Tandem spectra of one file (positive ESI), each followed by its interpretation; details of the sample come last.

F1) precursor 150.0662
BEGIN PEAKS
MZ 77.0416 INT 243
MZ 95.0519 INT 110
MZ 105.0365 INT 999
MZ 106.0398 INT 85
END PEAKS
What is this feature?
C7H8N3O+; most likely C7H7N3O as [M+H]+. No structure assigned. Some main peaks are unassigned, so the spectrum may be mixed. Retention time: 3.8 min.

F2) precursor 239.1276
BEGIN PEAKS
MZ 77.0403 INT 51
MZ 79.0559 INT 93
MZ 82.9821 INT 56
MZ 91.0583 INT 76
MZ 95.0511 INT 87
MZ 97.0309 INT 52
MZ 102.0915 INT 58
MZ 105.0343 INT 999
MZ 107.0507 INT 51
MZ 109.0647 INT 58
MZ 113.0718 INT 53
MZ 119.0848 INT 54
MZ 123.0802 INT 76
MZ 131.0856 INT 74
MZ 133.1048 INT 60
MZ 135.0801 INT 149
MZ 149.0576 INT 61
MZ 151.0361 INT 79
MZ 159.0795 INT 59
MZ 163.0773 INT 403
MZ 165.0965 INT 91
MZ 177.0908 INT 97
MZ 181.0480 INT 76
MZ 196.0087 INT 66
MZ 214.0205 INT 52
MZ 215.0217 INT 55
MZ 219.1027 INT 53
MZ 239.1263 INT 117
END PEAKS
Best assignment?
C13H19O4+; most likely C13H18O4 as [M+H]+. No structure assigned. This scan alone may not settle the call. (p = 0.74). Retention time: 2.7 min.
Candidates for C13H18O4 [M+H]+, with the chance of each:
1-(2-hydroxypropoxy)propan-2-yl benzoate, CC(O)COCC(C)OC(=O)c1ccccc1 0.10
(2,4-dihydroxy-3-methylpentyl) benzoate, CC(O)C(C)C(O)COC(=O)c1ccccc1 0.03
2-(1-hydroxypropan-2-yloxy)propyl benzoate, CC(CO)OC(C)COC(=O)c1ccccc1 0.03
not listed 0.84

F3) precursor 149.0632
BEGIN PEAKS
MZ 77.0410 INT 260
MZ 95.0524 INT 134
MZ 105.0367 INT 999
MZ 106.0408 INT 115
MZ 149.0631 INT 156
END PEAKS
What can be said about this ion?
Formula candidates: C6H13O2S+ (score 0.77, explains 68%). Retention time: 4.0 min.

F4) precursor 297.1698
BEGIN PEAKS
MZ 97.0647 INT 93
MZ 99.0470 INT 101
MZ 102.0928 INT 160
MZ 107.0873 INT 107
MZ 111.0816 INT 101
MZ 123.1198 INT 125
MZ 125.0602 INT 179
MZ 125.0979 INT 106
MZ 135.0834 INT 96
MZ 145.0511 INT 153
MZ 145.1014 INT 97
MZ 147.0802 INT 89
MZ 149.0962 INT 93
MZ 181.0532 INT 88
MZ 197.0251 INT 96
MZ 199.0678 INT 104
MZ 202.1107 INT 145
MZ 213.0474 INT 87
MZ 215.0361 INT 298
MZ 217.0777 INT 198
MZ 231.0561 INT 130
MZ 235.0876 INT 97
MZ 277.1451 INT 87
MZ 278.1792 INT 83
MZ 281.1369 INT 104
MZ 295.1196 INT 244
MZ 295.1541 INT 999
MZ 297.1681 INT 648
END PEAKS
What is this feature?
Fragments with one fitting formula: 107.0873 C8H11+. Retention time: 3.2 min.

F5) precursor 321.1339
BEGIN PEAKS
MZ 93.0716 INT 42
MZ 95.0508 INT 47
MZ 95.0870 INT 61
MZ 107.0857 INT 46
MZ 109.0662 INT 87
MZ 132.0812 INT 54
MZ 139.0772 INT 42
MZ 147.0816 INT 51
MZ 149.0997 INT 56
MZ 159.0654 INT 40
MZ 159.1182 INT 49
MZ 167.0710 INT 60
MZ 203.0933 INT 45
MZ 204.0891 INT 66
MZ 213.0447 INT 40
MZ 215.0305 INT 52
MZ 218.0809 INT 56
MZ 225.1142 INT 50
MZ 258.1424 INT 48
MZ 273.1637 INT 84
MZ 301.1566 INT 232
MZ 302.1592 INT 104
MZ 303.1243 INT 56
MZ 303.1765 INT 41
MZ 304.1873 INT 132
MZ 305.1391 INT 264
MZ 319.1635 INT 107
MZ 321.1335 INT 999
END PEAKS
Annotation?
Precursor loses H2O to 303.1243. Fragments with one fitting formula: 95.0870 C7H11+, 93.0716 C7H9+. Retention time: 3.3 min.

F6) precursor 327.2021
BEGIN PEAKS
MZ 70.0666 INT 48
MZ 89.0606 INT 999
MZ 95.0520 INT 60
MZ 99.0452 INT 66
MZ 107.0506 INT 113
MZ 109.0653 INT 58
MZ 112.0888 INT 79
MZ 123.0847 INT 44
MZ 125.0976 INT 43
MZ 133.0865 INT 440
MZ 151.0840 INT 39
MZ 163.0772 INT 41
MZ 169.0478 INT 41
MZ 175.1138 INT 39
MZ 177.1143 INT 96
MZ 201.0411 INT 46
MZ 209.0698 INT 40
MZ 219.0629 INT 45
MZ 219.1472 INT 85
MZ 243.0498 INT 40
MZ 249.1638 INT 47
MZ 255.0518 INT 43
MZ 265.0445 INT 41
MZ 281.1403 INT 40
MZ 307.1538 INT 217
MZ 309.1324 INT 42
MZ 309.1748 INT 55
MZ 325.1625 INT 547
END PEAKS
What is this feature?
Fragment formulas: 133.0865 C6H13O3+, 89.0606 C4H9O2+. Tentatively heptaethylene glycol, OCCOCCOCCOCCOCCOCCOCCO (C14H30O8, [M+H]+). (p = 0.56). Retention time: 2.8 min.
Candidates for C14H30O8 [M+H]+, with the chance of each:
heptaethylene glycol, OCCOCCOCCOCCOCCOCCOCCO 0.56
not listed 0.44

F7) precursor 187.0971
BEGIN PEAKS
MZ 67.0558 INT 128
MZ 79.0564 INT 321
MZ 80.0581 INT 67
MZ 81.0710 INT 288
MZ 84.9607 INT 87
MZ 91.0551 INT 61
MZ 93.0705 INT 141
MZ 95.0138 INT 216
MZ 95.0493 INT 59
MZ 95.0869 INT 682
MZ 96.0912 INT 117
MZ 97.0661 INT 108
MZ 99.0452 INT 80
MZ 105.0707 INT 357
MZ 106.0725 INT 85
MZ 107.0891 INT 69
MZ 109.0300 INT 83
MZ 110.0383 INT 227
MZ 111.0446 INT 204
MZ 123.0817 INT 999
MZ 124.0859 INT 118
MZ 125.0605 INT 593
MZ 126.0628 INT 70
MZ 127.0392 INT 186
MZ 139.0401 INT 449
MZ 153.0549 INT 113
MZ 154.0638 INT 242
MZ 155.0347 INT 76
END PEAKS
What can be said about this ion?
Fragments: 123.0817 C8H11O+, 95.0869 C7H11+. C9H15O4+; most likely C9H14O4 as [M+H]+. No structure assigned. (p = 0.80). Retention time: 2.6 min.

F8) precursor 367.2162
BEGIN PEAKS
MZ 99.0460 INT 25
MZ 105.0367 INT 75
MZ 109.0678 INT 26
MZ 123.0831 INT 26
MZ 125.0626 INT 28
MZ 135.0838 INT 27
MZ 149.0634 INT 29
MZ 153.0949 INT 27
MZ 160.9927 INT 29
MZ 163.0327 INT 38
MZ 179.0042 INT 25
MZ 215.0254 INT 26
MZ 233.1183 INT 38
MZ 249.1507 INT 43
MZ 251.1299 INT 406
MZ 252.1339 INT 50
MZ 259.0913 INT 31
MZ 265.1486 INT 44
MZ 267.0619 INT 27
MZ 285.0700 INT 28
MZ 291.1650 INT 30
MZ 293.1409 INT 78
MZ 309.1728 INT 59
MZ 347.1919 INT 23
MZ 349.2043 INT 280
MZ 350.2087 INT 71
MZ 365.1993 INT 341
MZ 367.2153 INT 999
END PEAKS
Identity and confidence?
Precursor loses H2O to 349.2043. Fragments with one fitting formula: 99.0460 C5H7O2+. Retention time: 3.9 min.

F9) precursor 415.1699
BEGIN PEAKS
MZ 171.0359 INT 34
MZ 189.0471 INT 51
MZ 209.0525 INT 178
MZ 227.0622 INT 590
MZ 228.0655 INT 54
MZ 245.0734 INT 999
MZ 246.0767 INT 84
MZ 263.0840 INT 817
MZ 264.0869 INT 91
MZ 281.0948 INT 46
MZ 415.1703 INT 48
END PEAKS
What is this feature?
Formula candidates: C22H27N2O4S+ (score 0.34, explains 95%). Retention time: 3.6 min.

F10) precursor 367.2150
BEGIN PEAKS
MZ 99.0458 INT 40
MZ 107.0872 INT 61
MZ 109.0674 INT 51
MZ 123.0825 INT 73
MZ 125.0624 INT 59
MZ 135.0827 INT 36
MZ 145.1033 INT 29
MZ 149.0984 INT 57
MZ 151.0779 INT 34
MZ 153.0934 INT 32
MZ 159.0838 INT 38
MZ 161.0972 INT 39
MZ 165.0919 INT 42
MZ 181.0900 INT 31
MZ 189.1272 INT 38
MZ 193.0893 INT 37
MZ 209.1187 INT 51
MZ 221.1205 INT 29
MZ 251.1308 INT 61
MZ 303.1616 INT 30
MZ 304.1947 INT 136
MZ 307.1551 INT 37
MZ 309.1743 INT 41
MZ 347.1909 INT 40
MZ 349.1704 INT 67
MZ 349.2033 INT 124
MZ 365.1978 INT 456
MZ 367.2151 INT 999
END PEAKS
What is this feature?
Formula candidates: C21H27N4O2+ (score 0.11, explains 82%). Precursor loses H2O to 349.2033. Fragments with one fitting formula: 123.0825 C8H11O+, 107.0872 C8H11+. Retention time: 3.7 min.

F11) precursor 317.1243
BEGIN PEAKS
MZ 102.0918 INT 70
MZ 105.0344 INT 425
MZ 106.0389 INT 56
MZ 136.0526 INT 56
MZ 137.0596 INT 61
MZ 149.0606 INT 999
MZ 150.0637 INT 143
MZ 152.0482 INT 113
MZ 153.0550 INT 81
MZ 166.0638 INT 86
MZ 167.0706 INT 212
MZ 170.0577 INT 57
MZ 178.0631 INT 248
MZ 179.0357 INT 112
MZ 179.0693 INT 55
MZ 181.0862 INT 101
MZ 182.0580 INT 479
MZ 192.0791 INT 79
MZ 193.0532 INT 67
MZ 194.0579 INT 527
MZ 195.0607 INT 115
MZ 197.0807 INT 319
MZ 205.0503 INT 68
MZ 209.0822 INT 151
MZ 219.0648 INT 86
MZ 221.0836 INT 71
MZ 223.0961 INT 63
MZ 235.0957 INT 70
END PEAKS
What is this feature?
C14H21O8+; most likely C14H20O8 as [M+H]+. No structure assigned. This scan alone may not settle the call. (p = 0.84). Retention time: 2.7 min.

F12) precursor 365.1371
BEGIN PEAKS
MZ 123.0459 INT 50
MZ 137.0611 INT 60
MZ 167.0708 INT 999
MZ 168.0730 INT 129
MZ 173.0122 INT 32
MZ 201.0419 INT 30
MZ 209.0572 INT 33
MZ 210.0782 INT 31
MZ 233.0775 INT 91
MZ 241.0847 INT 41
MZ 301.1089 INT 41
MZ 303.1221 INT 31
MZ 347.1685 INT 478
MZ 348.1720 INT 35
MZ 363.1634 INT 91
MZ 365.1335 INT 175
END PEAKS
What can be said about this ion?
Tentatively Di(propylene glycol) dibenzoate, CC(COCC(C)OC(=O)c1ccccc1)OC(=O)c1ccccc1 (C20H22O5, [M+Na]+). This ion alone may not settle the call. (p = 0.55). Retention time: 2.7 min.

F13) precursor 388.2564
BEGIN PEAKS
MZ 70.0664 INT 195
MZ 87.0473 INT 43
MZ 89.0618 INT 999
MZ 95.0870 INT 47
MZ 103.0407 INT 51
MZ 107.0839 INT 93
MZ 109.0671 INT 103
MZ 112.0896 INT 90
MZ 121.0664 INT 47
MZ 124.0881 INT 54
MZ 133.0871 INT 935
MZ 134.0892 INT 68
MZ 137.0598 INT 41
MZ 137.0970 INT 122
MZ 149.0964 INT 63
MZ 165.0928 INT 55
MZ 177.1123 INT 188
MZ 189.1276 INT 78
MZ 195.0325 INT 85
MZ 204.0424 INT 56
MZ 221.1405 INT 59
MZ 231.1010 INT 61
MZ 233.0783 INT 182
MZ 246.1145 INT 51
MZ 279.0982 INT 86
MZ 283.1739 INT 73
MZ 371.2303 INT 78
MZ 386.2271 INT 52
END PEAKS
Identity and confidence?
Likely Octaethylene glycol, OCCOCCOCCOCCOCCOCCOCCOCCO (C16H34O9, [M+NH4]+). This scan alone may not settle the call. (p = 0.82). Retention time: 3.0 min.
Candidates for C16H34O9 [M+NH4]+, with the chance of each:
Octaethylene glycol, OCCOCCOCCOCCOCCOCCOCCOCCO 0.82
not listed 0.18

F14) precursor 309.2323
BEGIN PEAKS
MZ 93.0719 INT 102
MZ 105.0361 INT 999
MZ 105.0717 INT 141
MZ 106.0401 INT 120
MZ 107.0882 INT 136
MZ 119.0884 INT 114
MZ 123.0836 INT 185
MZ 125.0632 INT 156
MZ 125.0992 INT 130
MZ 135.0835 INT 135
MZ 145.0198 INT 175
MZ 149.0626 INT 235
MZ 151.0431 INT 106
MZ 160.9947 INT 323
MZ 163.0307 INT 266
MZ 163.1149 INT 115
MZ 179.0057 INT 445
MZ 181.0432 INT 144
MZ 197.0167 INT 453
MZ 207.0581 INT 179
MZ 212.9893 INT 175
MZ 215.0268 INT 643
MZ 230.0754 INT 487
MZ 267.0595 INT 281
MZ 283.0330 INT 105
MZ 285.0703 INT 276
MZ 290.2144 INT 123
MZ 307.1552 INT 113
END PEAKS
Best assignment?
Fragments with one fitting formula: 93.0719 C7H9+. Retention time: 3.9 min.

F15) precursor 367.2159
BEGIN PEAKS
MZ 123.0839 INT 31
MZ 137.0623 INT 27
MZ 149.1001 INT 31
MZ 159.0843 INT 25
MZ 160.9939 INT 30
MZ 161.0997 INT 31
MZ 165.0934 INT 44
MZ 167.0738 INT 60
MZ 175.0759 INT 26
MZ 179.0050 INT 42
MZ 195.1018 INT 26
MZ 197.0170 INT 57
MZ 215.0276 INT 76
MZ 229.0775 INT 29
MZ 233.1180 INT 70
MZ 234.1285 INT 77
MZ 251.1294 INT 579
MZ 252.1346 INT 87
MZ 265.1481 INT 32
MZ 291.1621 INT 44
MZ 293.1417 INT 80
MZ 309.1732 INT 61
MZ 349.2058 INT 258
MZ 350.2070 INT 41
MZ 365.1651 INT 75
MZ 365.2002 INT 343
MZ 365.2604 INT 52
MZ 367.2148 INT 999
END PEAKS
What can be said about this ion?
Assigned ions: 349.2058 C20H29O5+, 293.1417 C16H21O5+, 251.1294 C14H19O4+, 233.1180 C14H17O3+. Ion formula probably C20H31O6+. (p = 0.64). Retention time: 3.9 min.

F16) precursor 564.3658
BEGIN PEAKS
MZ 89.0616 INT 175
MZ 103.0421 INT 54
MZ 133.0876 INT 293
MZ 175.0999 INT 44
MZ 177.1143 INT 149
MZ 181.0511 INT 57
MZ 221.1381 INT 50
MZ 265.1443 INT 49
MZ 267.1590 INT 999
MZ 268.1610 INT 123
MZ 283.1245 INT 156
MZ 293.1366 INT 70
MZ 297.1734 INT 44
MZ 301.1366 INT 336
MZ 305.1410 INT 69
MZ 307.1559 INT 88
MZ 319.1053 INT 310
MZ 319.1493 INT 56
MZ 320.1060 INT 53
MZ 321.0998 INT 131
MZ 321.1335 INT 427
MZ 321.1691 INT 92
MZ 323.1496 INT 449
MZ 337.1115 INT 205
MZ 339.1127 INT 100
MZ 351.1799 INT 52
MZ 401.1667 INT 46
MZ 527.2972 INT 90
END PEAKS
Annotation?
Fragment formulas: 307.1559 C17H23O5+, 305.1410 C17H21O5+, 267.1590 C15H23O4+, 177.1143 C8H17O4+, 133.0876 C6H13O3+, 89.0616 C4H9O2+. Ion formula probably C24H54NO13+. (p = 0.80). Retention time: 3.4 min.

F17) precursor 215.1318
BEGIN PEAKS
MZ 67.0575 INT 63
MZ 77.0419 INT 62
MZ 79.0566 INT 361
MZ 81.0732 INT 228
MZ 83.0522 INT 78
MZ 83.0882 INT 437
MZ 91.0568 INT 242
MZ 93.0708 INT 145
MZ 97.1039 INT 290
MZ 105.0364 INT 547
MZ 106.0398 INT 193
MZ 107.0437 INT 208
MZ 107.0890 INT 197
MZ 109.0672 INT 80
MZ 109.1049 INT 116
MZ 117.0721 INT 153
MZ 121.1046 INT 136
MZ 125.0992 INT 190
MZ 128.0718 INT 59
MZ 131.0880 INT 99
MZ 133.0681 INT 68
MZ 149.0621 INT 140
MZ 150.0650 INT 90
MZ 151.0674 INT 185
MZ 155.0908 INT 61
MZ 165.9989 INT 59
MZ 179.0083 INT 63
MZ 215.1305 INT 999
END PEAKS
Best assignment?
Precursor loses C5H8O4 to 83.0882. Fragments with one fitting formula: 93.0708 C7H9+. Retention time: 3.8 min.

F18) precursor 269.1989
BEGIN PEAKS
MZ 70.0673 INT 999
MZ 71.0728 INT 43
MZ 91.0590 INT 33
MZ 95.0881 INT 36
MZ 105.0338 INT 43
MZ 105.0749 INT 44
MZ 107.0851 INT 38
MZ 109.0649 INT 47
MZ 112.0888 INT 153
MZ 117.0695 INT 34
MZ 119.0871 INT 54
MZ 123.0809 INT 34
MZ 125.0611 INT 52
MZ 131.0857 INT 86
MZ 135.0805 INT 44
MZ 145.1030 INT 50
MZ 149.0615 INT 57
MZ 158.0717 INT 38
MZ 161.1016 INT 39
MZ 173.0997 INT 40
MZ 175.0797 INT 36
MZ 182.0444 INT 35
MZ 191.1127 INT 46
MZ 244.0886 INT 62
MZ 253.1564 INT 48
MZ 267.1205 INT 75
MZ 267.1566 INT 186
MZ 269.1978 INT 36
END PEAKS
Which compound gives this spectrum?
Formula candidates: C18H25N2+ (score 0.10, explains 38%). Fragments with one fitting formula: 70.0673 C4H8N+. Often a marker: 70.0673 (proline immonium); isomers are possible. Retention time: 3.0 min.

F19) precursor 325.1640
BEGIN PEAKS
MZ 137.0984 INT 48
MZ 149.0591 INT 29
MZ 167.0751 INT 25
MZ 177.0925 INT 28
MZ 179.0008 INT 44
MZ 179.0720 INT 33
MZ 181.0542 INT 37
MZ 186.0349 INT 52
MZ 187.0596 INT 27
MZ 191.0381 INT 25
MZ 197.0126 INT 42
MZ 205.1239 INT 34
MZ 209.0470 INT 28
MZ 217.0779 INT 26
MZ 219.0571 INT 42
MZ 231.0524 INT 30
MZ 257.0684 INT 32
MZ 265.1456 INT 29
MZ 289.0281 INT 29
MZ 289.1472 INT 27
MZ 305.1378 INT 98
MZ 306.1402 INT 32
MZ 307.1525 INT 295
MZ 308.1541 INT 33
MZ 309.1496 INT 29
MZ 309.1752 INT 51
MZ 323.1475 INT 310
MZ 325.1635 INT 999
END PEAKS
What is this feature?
Ion formula probably C15H26NaO6+. This spectrum alone may not be enough to confirm it. Retention time: 2.9 min.

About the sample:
Acquired on: maXis
Sample metadata: material: swab
Study: International Space Station Swab Testing - Maxis
